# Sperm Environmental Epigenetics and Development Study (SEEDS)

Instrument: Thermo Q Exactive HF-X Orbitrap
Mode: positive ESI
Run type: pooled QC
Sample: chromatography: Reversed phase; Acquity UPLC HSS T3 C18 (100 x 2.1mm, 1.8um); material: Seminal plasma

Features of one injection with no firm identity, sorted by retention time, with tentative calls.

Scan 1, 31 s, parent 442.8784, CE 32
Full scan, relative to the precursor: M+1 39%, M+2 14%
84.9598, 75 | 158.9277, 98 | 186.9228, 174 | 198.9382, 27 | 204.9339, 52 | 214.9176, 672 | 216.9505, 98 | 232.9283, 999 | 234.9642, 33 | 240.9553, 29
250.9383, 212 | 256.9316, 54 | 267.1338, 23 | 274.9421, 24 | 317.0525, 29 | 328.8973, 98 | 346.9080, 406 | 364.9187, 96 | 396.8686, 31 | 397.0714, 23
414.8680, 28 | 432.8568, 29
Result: Likely inorganic or metal-containing ion.

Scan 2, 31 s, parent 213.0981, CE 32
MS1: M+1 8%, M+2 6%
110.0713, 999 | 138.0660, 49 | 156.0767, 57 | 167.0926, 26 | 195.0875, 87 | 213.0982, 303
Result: [M+H]+ of C8H12N4O3; probably Gly-his, NCC(=O)NC(Cc1cnc[nH]1)C(=O)O or a near isomer. Class: Carboxylic acids and derivatives.
Chance of each structure for C8H12N4O3 [M+H]+: Gly-his, NCC(=O)NC(Cc1cnc[nH]1)C(=O)O (0.74); not listed (0.26)
Annotated peaks: 213.0982 C8H13N4O3+ (precursor); 195.0875 C8H11N4O2+ loss of H2O; 156.0767 C6H10N3O2+ loss of C2H3NO; 138.0660 C6H8N3O+ loss of C2H5NO2; 110.0713 C5H8N3+

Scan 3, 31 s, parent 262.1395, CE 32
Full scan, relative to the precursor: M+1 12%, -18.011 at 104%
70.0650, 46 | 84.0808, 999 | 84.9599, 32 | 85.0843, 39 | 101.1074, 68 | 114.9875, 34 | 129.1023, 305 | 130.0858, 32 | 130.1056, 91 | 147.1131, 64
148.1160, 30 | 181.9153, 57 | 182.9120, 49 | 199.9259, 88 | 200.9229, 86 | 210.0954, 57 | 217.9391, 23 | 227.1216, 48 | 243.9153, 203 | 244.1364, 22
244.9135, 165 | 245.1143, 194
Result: Ranked ion formulas (unconfirmed): C10H20N3O5+, score 0.83. The first would be C10H19N3O5 as [M+H]+. If C10H20N3O5+: fragments: 245.1143 C10H17N2O5+, 147.1131 C6H15N2O2+, 129.1023 C6H13N2O+, 101.1074 C5H13N2+, 84.0808 C5H10N+, 70.0650 C4H8N+. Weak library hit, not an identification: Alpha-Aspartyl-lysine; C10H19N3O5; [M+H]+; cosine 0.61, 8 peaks.

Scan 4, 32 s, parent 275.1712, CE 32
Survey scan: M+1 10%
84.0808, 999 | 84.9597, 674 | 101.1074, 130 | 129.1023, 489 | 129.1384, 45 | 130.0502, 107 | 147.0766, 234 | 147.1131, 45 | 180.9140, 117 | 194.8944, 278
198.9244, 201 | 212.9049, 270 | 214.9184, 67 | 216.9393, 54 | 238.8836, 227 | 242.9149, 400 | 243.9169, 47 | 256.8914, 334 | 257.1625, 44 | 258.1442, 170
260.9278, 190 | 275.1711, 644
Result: Likely formula C11H22N4O4 ([M+H]+, ion C11H23N4O4+).

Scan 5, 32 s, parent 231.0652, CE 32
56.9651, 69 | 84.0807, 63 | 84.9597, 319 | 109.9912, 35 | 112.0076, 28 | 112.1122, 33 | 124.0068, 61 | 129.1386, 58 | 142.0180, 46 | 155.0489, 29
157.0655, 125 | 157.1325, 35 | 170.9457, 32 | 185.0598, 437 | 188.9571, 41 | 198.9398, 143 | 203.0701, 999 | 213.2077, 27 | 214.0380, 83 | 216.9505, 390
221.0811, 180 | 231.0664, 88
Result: Tentative composition C13H11O4+. The call may need more than this one scan. The spectrum may be mixed.
Annotated peaks: 231.0664 C13H11O4+ (precursor); 203.0701 C12H11O3+ loss of CO; 185.0598 C12H9O2+ loss of CH2O2; 157.0655 C11H9O+ loss of C2H2O3

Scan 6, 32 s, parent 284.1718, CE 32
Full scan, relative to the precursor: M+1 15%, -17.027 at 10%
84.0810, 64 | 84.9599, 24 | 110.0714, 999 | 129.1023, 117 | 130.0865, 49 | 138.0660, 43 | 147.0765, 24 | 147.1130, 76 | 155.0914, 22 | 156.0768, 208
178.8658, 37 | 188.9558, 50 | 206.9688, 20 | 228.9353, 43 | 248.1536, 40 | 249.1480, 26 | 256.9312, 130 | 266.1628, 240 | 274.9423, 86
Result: [M+H]+ of C12H21N5O3; a weak lead is Histidinyl-Lysine, NCCCCC(NC(=O)C(N)Cc1c[nH]cn1)C(=O)O or something close to it.
Chance of each structure for C12H21N5O3 [M+H]+: Histidinyl-Lysine, NCCCCC(NC(=O)C(N)Cc1c[nH]cn1)C(=O)O (0.52); not listed (0.48)
Annotated peaks: 156.0768 C6H10N3O2+; 147.1130 C6H15N2O2+; 138.0660 C6H8N3O+; 130.0865 C6H12NO2+; 129.1023 C6H13N2O+; 110.0714 C5H8N3+; 84.0810 C5H10N+

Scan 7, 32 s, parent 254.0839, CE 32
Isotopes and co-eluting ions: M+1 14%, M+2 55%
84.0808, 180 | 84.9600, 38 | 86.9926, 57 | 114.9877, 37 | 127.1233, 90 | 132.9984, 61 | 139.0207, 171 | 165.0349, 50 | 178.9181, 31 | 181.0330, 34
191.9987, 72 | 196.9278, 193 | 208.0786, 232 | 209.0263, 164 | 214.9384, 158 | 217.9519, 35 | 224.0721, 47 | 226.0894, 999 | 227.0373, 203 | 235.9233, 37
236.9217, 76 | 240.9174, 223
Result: Losses from the precursor: CO to 226.0894, C2H7N to 209.0263, CH2O2 to 208.0786. Small ions: 84.0808 C5H10N+. Commonly read as 84.0808 (lysine or pipecolate immonium), though other structures fit. Ranked ion formulas (unconfirmed): C12H16NO3S+, score 0.23. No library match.

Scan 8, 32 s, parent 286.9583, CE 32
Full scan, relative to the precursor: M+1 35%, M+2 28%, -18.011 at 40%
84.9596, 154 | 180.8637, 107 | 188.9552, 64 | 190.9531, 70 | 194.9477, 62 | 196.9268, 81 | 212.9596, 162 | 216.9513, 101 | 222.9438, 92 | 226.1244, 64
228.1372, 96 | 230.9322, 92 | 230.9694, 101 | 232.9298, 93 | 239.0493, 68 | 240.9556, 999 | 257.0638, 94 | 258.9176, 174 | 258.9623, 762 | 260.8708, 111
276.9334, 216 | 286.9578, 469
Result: Likely inorganic or metal-containing ion.

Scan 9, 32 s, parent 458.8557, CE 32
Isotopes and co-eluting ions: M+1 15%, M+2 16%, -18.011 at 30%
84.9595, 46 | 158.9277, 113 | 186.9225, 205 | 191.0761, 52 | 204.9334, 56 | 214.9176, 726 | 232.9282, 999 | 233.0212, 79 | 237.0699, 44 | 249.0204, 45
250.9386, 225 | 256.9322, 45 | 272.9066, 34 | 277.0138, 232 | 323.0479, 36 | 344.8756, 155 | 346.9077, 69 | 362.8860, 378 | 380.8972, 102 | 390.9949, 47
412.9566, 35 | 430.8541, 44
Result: Likely inorganic or metal-containing ion.

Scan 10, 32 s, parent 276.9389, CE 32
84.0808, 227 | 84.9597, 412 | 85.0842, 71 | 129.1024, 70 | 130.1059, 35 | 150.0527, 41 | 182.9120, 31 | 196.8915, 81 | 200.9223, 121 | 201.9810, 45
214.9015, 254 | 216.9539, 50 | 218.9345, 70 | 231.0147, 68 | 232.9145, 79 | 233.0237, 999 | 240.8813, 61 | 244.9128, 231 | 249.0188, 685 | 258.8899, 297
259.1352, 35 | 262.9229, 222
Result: Formula: undetermined. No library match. The spectrum may be mixed.

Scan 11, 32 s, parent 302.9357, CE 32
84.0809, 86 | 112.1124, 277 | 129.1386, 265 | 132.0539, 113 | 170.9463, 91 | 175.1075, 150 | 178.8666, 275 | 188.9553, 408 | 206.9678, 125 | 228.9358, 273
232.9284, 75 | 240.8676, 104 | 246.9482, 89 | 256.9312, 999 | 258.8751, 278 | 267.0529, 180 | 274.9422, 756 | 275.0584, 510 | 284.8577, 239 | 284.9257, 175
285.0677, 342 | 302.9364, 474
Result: Losses from the precursor: CH2O2 to 256.9312. Small ions: 84.0809 C5H10N+. Formula: undetermined. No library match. The spectrum may be mixed.

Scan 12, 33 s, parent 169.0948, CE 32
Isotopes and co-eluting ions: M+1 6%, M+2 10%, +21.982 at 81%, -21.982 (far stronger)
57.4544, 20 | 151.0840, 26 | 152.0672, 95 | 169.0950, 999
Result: The ion is C6H14N2NaO2+. A better scan would help confirm this.

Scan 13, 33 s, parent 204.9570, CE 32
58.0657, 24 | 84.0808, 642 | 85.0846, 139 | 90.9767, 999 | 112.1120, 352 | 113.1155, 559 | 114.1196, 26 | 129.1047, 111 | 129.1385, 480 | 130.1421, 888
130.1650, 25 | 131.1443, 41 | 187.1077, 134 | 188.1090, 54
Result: Formula: undetermined. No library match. The spectrum may be mixed.

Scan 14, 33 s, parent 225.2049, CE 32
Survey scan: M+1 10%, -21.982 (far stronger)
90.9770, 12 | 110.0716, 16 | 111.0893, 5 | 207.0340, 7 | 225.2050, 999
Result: Likely siloxane background ion. A better scan would help confirm this.

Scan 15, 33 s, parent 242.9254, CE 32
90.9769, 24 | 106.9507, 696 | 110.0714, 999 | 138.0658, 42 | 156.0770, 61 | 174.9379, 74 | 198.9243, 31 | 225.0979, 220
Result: Reads as salt cluster ion (C3H3O6Na3K+). The spectrum may be mixed.

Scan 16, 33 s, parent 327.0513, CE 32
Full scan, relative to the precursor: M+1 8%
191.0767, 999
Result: Likely inorganic or metal-containing ion. A better scan would help confirm this.

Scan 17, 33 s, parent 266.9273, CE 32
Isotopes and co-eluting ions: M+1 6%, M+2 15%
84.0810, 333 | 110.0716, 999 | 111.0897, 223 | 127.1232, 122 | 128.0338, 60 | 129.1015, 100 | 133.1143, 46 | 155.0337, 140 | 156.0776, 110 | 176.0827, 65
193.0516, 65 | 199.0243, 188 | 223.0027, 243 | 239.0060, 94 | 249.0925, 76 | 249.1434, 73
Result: Formula: undetermined. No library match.

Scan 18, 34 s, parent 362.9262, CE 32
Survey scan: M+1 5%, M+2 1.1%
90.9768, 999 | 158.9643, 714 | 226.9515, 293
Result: Likely inorganic or metal-containing ion.

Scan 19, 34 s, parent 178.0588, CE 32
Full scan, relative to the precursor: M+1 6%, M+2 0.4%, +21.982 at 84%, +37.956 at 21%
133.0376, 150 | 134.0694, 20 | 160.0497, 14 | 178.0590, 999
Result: Likely formula C6H9N3O2 ([M+Na]+, ion C6H9N3NaO2+).
Chance of each structure for C6H9N3O2 [M+Na]+: histidine, NC(Cc1c[nH]cn1)C(=O)O (0.16); 3-(1-Pyrazolyl)-alanine, NC(Cn1cccn1)C(=O)O (0.05); not listed (0.79)
Annotated peaks: 178.0590 C6H9N3NaO2+ (precursor); 134.0694 C5H9N3Na+ loss of CO2; 133.0376 C5H6N2NaO+ loss of CH3NO

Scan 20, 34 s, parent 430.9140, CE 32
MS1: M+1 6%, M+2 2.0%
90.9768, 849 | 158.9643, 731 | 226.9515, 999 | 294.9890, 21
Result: Likely inorganic or metal-containing ion.

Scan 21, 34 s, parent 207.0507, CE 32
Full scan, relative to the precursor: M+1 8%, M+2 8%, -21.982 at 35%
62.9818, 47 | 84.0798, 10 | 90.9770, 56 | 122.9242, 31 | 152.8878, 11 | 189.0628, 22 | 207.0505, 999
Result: The ion is C6H13KN2NaO2+. Another ion of the same compound would help confirm this.

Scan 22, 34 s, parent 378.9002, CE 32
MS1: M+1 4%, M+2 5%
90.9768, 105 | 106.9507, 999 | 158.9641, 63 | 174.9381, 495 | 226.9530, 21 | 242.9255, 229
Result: Likely inorganic or metal-containing ion.
